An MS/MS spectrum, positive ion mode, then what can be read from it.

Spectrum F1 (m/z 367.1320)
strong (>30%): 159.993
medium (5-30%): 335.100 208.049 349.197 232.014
[M+H]+ of C17H22N2O5S; best candidate, uncertain: COC(=O)C(NC(=O)Cc1ccccc1)C1NC(C(=O)O)C(C)(C)S1. This scan alone may not settle the call. RT = 3.9 min.
Peaks:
- 159.993 = C4H4N2O3S+•
- 208.049 = C9H8N2O4+•
Chance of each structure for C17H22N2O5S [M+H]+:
- COC(=O)C(NC(=O)Cc1ccccc1)C1NC(C(=O)O)C(C)(C)S1, p=67%
- not listed, p=33%

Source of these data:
Species: Homo sapiens
Instrument: LTQ Orbitrap Velos
Study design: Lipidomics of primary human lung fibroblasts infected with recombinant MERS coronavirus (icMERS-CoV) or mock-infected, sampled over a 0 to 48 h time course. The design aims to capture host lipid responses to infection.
Time: 12 h
Material: primary lung fibroblasts
Treatment: icMERS-CoV infection
Method: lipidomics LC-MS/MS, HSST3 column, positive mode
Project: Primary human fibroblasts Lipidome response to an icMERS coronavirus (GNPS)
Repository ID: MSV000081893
